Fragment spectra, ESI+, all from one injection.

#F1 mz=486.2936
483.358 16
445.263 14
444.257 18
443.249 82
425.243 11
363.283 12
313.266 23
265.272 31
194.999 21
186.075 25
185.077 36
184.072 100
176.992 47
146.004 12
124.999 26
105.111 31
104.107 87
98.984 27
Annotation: Composition C23H46NNaO6P+; not identified further. Elutes at 6.9 min.

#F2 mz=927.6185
533.339 8 C24H55O8P2+
532.326 6
510.354 8 C25H53NO7P+
503.322 10
502.326 9
487.291 6
486.294 6
485.267 7
480.338 13
468.308 11 C22H47NO7P+
466.324 7
465.318 26
464.308 100
447.299 8
446.296 7
443.246 7
438.292 8
104.105 8
Annotation: A weak lead: LPE O-18:2, C23H46NO6P, [2M+H]+. This ion alone may not settle the call. Confidence 0.62. Elutes at 6.9 min.

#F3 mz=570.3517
570.347 11 precursor
513.285 7
512.282 29
511.278 100 C25H45NaO7P+
365.304 21
313.274 5 C19H37O3+
184.073 54
146.982 25 C2H5NaO4P+
105.111 5
104.109 49
86.099 5
Annotation: A weak lead: LPC 20:2, C28H54NO7P, [M+Na]+. Confidence 0.53. Elutes at 6.9 min.

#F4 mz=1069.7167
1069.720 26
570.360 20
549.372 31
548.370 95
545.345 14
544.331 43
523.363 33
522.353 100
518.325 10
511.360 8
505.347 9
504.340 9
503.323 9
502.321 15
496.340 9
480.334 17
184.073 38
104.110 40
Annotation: Tentative composition C52H108N2NaO14P2+. This ion alone may not settle the call. Some main peaks are unassigned, so the spectrum may be mixed. Elutes at 6.9 min.

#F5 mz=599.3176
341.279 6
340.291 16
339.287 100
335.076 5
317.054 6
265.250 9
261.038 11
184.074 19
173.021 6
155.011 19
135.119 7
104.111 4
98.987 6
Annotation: Tentative composition C27H52O12P+. A better scan would help confirm this. Elutes at 6.9 min.

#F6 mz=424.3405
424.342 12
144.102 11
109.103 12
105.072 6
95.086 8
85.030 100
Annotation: Composition C25H46NO4+; not identified further. A better scan would help confirm this. Elutes at 7.0 min.

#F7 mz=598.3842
598.379 5
340.290 4
339.286 20
185.074 7
184.073 100
104.109 22
98.985 4 H4O4P+
Annotation: C32H57NO7P+; most likely C32H56NO7P as [M+H]+. No structure assigned. Class: Glycerophospholipids. Confidence 0.75. Elutes at 7.0 min.

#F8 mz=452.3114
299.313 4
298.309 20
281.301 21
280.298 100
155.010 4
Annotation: Composition C22H47NO6P+; not identified further. A better scan would help confirm this. Elutes at 7.0 min.

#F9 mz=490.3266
490.328 15 precursor
472.315 12
444.270 7
417.292 8
416.298 11
337.323 18
336.326 31 C22H42NO+
319.318 13
318.314 100 C22H40N+
294.211 7
276.267 9 C19H34N+
181.028 7
155.010 7 C3H8O5P+
142.031 6
124.996 7
113.057 6
97.100 6 C7H13+
95.088 9
Annotation: C25H49NO6P+; most likely C25H48NO6P as [M+H]+. No structure assigned. Class: Glycerophospholipids. Confidence 0.81. Elutes at 7.0 min.
Structure candidates for C25H48NO6P [M+H]+, most likely first: CCC=CCC=CCC=CCCCCCCCCCCNCCOP(=O)(O)OCC(O)CO (in silico) (6%) | CCCCCCCCC=CCCCCCCCCC#COCC(O)COP(=O)(O)OCCN (4%) | other (90%)

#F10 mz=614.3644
561.342 6 C25H54O11P+
560.332 11
542.307 5 C24H49NO10P+
480.291 5
437.203 10
342.308 20
341.304 100 C21H41O3+
313.262 5
294.067 6
283.111 5
220.035 18
176.092 38 C7H14NO4+
158.080 32
140.071 24 C7H10NO2+
128.070 5 C6H10NO2+
122.062 11
112.076 6 C6H10NO+
95.089 5
Annotation: Tentative composition C28H57NO11P+. This ion alone may not settle the call. Confidence 0.66. Elutes at 7.1 min.

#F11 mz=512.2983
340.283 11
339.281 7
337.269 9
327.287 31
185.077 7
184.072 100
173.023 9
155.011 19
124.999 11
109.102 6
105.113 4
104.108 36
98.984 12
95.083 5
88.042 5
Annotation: Tentative composition C23H47NO9P+. A better scan would help confirm this. Elutes at 7.1 min.

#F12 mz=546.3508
546.352 12 precursor
488.279 10
487.278 33 C23H45NaO7P+
342.305 21
341.303 72
184.073 29
147.987 4
146.981 100 C2H5NaO4P+
104.109 9
86.097 5 C5H12N+
Annotation: Probably LPC 18:0, C26H54NO7P, as [M+Na]+. Confidence 0.75. Elutes at 7.1 min.

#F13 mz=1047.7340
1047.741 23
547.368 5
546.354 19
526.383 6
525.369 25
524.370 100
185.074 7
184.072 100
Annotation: Tentative composition C52H109N2O14P2+. Some main peaks are unassigned, so the spectrum may be mixed. Elutes at 7.1 min.

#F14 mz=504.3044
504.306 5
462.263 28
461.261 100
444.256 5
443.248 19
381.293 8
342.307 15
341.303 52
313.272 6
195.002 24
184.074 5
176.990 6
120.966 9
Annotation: Composition C23H48NNaO7P+; not identified further. A better scan would help confirm this. Elutes at 7.1 min.

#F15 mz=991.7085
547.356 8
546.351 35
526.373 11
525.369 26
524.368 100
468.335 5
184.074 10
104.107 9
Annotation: Tentative composition C56H100N2O10P+. This ion alone may not settle the call. Some main peaks are unassigned, so the spectrum may be mixed. Elutes at 7.3 min.

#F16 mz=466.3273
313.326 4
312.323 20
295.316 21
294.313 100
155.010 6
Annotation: Composition C23H49NO6P+; not identified further. A better scan would help confirm this. Elutes at 7.3 min.

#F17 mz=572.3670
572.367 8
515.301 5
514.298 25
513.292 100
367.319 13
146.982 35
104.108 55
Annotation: Composition C28H56NNaO7P+; not identified further. A better scan would help confirm this. Elutes at 7.4 min.

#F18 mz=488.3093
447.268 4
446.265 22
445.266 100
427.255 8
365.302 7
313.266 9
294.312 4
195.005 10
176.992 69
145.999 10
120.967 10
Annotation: Composition C23H48NNaO6P+; not identified further. Elutes at 7.4 min.

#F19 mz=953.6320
572.351 7
548.361 6
548.292 7
547.349 11
546.353 29
524.375 8
490.311 9
489.310 21
488.311 100
467.324 27
466.327 56
450.318 7
445.267 22
312.328 6
255.121 5 C11H20NaO5+
202.991 5
185.075 7
104.111 6
Annotation: A weak lead: LPE O-18:1, C23H48NO6P, [2M+Na]+. This ion alone may not settle the call. Confidence 0.56. Elutes at 7.4 min.

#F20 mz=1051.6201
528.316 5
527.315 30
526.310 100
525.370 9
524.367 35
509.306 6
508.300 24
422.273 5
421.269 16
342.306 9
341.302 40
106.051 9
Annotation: Tentative composition C48H97N2O18P2+. A better scan would help confirm this. Some main peaks are unassigned, so the spectrum may be mixed. Elutes at 7.4 min.

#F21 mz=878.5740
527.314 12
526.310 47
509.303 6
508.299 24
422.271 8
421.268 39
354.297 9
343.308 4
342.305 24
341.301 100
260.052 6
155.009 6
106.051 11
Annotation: Tentative composition C45H85NO13P+. A better scan would help confirm this. Elutes at 7.4 min.

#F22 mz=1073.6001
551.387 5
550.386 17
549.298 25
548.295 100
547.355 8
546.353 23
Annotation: Composition C48H96N2NaO18P2+; not identified further. This ion alone may not settle the call. Some main peaks are unassigned, so the spectrum may be mixed. Elutes at 7.5 min.

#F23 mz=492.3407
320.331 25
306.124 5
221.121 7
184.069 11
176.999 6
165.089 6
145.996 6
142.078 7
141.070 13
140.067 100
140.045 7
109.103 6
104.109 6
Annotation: Tentative composition C25H51NO6P+. A better scan would help confirm this. Some main peaks are unassigned, so the spectrum may be mixed. Elutes at 7.5 min.

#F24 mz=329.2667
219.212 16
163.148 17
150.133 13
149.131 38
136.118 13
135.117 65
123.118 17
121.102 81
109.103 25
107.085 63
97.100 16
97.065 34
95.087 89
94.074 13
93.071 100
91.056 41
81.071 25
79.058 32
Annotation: Composition C19H37O4+; not identified further. Elutes at 7.5 min.

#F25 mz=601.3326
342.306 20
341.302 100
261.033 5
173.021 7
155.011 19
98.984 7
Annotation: Composition C27H54O12P+; not identified further. Elutes at 7.6 min.

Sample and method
Species: Mus musculus
MS platform: maXis 4G
Study design: Mice were gavaged with vehicle or bile acids (glycocholic, taurocholic, a mix of novel phenylalanocholic, leucocholic and tyrosocholic acids, and PLT). Feces, blood and gut and liver tissues were sampled to follow bile acid metabolism and distribution.
Extract: methanol-water (7:3)
Treatment: glycocholic acid gavage
Material: stomach
Project: Bile acids gavage experiment
